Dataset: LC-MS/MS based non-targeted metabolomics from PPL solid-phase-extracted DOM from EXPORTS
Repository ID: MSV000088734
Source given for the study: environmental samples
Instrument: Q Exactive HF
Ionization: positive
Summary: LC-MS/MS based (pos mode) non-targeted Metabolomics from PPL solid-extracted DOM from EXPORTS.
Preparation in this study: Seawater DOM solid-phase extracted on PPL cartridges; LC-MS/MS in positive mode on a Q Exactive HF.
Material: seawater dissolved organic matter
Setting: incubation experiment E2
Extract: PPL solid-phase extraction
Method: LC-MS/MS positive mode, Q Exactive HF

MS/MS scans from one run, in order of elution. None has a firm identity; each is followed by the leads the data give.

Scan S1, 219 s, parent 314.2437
74.0971 51 C4H12N+
96.0810 9 C6H10N+
100.0760 28 C5H10NO+
100.1125 84 C6H14N+
111.0444 9 C6H7O2+
112.0759 9 C6H10NO+
114.0917 100 C6H12NO+
115.0952 32
117.0697 8 C9H9+ (C7H23N3O3 lost)
128.0713 13 C6H10NO2+ (C10H22N2O lost)
152.0704 13 C8H10NO2+ (C8H22N2O lost)
156.1380 14 C9H18NO+ (C7H14N2O2 lost)
157.1022 8 C12H13+ (C4H19N3O3 lost)
170.1540 86 C10H20NO+ (C6H12N2O2 lost)
182.1548 12 C11H20NO+ (C5H12N2O2 lost)
187.1805 24 C10H23N2O+ (C6H9NO2 lost)
210.1492 42 C12H20NO2+ (C4H12N2O lost)
227.1738 8
228.1594 25 C12H22NO3+ (C4H10N2 lost)
282.0983 11
297.2178 25 C16H29N2O3+ (NH3 lost)
303.3442 9
-> Ion formula probably C16H32N3O3+. A better scan would help confirm this. (p = 0.88)

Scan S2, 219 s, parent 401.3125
74.0972 44 C4H12N+
83.0496 7 C5H7O+
96.0813 4 C6H10N+
97.0652 5 C6H9O+
109.0653 5 C7H9O+
114.0917 100 C6H12NO+
159.1142 5 C7H15N2O2+
161.0968 6 C11H13O+
169.1021 6 C13H13+
171.1175 6 C13H15+
173.0968 5 C12H13O+
175.0765 5 C11H11O2+
179.0708 5 C10H11O3+
189.0900 8
195.1173 5 C15H15+
228.1601 4 C12H22NO3+ (C8H19N3O lost)
267.1366 5
269.1182 4
303.3445 5
309.1490 6
328.2247 12 C16H30N3O4+ (C4H11N lost)
355.1548 6
-> Likely formula C20H40N4O4 ([M+H]+, ion C20H41N4O4+). (p = 0.74).
Ranked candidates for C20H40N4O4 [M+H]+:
- CCCCCCNC(=O)NCCCCCCNC(=O)NCCCCCC(=O)O (in silico), p=0.13
- none of these, p=0.87

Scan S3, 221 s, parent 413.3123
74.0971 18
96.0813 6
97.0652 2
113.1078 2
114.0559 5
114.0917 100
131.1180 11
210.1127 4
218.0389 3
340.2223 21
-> Tentative formulas, best first: C21H41N4O4+, score 0.39. Low-mass fragments fit 131.1180 C6H15N2O+, 114.0917 C6H12NO+, 96.0813 C6H10N+, 74.0971 C4H12N+.

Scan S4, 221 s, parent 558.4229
69.0706 2
74.0970 6 C4H12N+
96.0814 7 C6H10N+
113.1077 3
114.0917 100 C6H12NO+
131.1180 7 C6H15N2O+
209.1643 7
210.1489 3
226.1910 8
227.1756 44 C12H23N2O2+
228.1597 30 C12H22NO3+
244.2025 11 C12H26N3O2+
322.2482 3
339.2764 5 C18H35N4O2+
340.2596 49 C18H34N3O3+
341.2442 15 C18H33N2O4+
354.2391 3
357.2859 5
467.3218 20
468.3052 4
485.3333 27
-> Ion formula probably C28H56N5O6+. (p = 0.55).
Ranked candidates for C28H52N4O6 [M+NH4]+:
- CC(C)(C)OC(=O)CCCCC(=O)NCCCCCC(=O)NCCCCCC(=O)NCCCCCC(N)=O (in silico), p=0.13
- none of these, p=0.87

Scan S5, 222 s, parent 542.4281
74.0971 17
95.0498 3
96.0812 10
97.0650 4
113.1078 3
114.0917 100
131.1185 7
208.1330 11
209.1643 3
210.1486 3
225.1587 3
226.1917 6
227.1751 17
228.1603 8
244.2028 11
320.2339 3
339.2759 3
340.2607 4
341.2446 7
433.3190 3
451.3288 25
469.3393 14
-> Tentative formulas, best first: C28H56N5O5+, score 0.09. Low-mass fragments fit 131.1185 C6H15N2O+, 114.0917 C6H12NO+, 96.0812 C6H10N+, 74.0971 C4H12N+.

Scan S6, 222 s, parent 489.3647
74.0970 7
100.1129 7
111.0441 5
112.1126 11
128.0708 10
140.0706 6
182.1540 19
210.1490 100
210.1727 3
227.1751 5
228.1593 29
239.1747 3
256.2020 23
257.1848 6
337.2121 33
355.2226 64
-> Low-mass fragments fit 140.0706 C7H10NO2+, 128.0708 C6H10NO2+, 112.1126 C7H14N+, 100.1129 C6H14N+, 74.0970 C4H12N+.

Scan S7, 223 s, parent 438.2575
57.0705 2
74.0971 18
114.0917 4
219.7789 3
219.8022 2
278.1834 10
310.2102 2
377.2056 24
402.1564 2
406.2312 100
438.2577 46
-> Tentative formulas, best first: C20H37N3NaO6+, score 0.09. Mass differences fit CH4O to 406.2312. Low-mass fragments fit 74.0971 C4H12N+.

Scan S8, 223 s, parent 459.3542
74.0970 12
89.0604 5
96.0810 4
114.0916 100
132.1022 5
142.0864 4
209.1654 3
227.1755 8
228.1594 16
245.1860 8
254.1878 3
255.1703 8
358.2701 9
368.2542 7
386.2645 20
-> Tentative formulas, best first: C23H47N4O5+, score 0.31. Low-mass fragments fit 114.0916 C6H12NO+, 89.0604 C4H9O2+, 74.0970 C4H12N+.

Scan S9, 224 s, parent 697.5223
69.0705 4 C5H9+
96.0812 18 C6H10N+
113.1076 8 C6H13N2+
114.0916 61 C6H12NO+ from *C(=O)CCCCCN
132.1020 3 C6H14NO2+ from *NCCCCCC(=O)O
209.1649 30 C12H21N2O+
226.1915 8 C12H24N3O+
227.1754 19 C12H23N2O2+ from *C(=O)CCCCCNC(=O)CCCCCN
228.1595 31 C12H22NO3+ from *CCCCCC(=O)NCCCCCC(=O)O
245.1860 8 C12H25N2O3+ from *NCCCCCC(=O)NCCCCCC(=O)O
322.2489 19
340.2597 12 C18H34N3O3+ from *C(=O)CCCCCNC(=O)CCCCCNC(=O)CCCCCN
341.2433 12 C16H31N5O3+•
358.2701 10
435.3326 6 C23H47O7+
453.3436 11 C24H45N4O4+ from *C(=O)CCCCCNC(=O)CCCCCNC(=O)CCCCCNC(=O)CCCCCN
454.3271 4
471.3540 9
566.4289 7 C30H56N5O5+ (C6H13NO2 lost)
584.4384 14 C30H58N5O6+ (C6H11NO lost)
679.5105 11
697.5220 100 precursor
-> [M+H]+ of C36H68N6O7, probably NCCCCCC(=O)NCCCCCC(=O)NCCCCCC(=O)NCCCCCC(=O)NCCCCCC(=O)NCCCCCC(=O)O. (p = 0.79).
Ranked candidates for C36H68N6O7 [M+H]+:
- NCCCCCC(=O)NCCCCCC(=O)NCCCCCC(=O)NCCCCCC(=O)NCCCCCC(=O)NCCCCCC(=O)O, p=0.79
- none of these, p=0.21

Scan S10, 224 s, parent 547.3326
73.0654 2
87.0446 11 C4H7O2+
89.0602 100 C4H9O2+ from *CCOCCO
133.0861 33 C6H13O3+ from *CCOCCOCCO
177.1119 4 C8H17O4+ from *CCOCCOCCOCCO
217.1027 4 C17H13+
-> [M+H]+ of C24H50O13, probably dodecaethylene glycol, OCCOCCOCCOCCOCCOCCOCCOCCOCCOCCOCCOCCO. Class: Organooxygen compounds. (p = 0.84).
Ranked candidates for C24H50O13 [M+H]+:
- dodecaethylene glycol, OCCOCCOCCOCCOCCOCCOCCOCCOCCOCCOCCOCCO, p=0.84
- none of these, p=0.16

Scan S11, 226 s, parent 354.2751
69.0704 6 C5H9+
74.0971 4 C4H12N+
96.0813 16 C6H10N+
97.0650 2 C6H9O+
113.1076 2 C6H13N2+
114.0917 39 C6H12NO+
115.0948 1
128.0704 1
129.0909 5 C7H13O2+
146.1176 7 C7H16NO2+
203.1073 1
210.1485 1
227.1764 1
228.1598 4 C12H22NO3+ (C7H14N2 lost)
241.1914 2 C13H25N2O2+ (C6H11NO lost)
242.1747 12
276.1241 1
290.1418 1
308.1497 1
319.1188 1
336.1446 2
354.2750 100 precursor
-> Ion formula probably C19H36N3O3+. (p = 0.62)

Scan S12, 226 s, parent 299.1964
67.0550 7 C5H7+
83.0497 3
93.0703 5 C7H9+
110.0966 9 C7H12N+ (C8H15NO4 lost)
111.0807 14 C7H11O+ (C8H16N2O3 lost)
114.0916 24 C6H12NO+ (C9H15NO3 lost)
128.1073 16 C7H14NO+ (C8H13NO3 lost)
157.1011 3
176.1441 3
181.1010 4
183.1174 4 C14H15+ (CH12N2O4 lost)
189.0912 4 C12H13O2+ (C3H14N2O2 lost)
197.0972 5
207.1002 3
210.1491 54 C12H20NO2+ (C3H7NO2 lost)
211.1118 4
225.0917 4
225.1282 4
235.0967 3
238.1438 100 C13H20NO3+ (C2H7NO lost)
253.1217 6
271.1337 5
-> Likely formula C15H26N2O4 ([M+H]+, ion C15H27N2O4+). A better scan would help confirm this. (p = 0.79)

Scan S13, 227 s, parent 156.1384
55.0548 1
57.0706 45 C4H9+ (C5H9NO lost)
58.0658 7 C3H8N+ (C6H10O lost)
69.0340 3 C4H5O+ (C5H13N lost)
82.0659 1
83.0862 1
85.1020 4 C6H13+ (C3H5NO lost)
86.0606 3 C4H8NO+ (C5H10 lost)
96.0813 1
100.0761 9 C5H10NO+ (C4H8 lost)
100.1125 2 C6H14N+ (C3H4O lost)
110.0965 3 C7H12N+ (C2H6O lost)
111.0807 1
124.0761 3
128.1072 27 C7H14NO+ (C2H4 lost)
139.0755 1
141.0692 1
156.1384 100 precursor
-> Likely formula C9H17NO ([M+H]+, ion C9H18NO+). (p = 0.73)

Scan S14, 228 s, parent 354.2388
69.0707 6 C5H9+
74.0970 13 C4H12N+
96.0812 36 C6H10N+
100.0762 16 C5H10NO+
111.0443 9 C6H7O2+
113.1077 2
114.0916 100 C6H12NO+
128.0708 39 C6H10NO2+
195.1494 3
196.1332 4 C11H18NO2+ (C7H14N2O2 lost)
206.1168 4
210.1491 6 C12H20NO2+ (C6H12N2O2 lost)
220.0919 4
223.1439 7 C12H19N2O2+ (C6H13NO2 lost)
224.1282 8 C12H18NO3+ (C6H14N2O lost)
227.1755 11 C12H23N2O2+ (C6H9NO2 lost)
228.1594 11 C12H22NO3+ (C6H10N2O lost)
354.2340 2
-> Likely formula C18H31N3O4 ([M+H]+, ion C18H32N3O4+). (p = 0.72).
Ranked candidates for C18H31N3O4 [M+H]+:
- O=C1CCCCCNC(=O)CCCCC(=O)NC(=O)CCCCCN1 (in silico), p=0.17
- none of these, p=0.83

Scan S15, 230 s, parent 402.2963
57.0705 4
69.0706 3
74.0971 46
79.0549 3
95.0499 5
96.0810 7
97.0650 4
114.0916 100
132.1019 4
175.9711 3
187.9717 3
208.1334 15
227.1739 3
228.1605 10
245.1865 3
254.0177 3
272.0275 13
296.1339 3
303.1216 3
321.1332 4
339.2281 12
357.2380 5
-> Tentative formulas, best first: C20H40N3O5+, score 0.23. Low-mass fragments fit 114.0916 C6H12NO+, 96.0810 C6H10N+, 95.0499 C6H7O+, 74.0971 C4H12N+.
